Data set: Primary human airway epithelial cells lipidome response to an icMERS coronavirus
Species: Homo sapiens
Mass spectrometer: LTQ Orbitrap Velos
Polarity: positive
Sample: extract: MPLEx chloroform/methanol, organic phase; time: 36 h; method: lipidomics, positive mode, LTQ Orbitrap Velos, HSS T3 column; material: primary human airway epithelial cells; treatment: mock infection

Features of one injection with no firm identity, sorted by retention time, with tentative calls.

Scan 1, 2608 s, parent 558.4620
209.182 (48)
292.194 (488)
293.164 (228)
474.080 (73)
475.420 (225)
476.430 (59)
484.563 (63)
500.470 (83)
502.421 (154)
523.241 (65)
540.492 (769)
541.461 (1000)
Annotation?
Likely formula C34H59N3O3 ([M+H]+, ion C34H60N3O3+). This scan alone may not settle the call. Estimated probability 0.82.
Peak formulas, by exact mass: 292.194: C20H24N2+•; 293.164: C19H21N2O+; 541.461: C34H59N3O2+•

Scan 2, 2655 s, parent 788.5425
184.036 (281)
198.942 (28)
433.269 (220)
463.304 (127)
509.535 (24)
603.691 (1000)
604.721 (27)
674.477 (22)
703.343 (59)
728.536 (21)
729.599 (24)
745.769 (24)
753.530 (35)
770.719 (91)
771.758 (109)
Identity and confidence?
Ion formula probably C42H79NO10P+. Some main peaks are unassigned, so the spectrum may be mixed.

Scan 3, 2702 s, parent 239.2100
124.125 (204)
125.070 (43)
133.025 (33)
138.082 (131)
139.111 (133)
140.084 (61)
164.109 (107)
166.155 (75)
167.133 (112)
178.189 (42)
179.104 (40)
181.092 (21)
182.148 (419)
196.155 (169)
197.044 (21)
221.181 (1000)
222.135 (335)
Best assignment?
Ion formula C14H27N2O+; adduct and structure open. This scan alone may not settle the call. Some main peaks are unassigned, so the spectrum may be mixed.
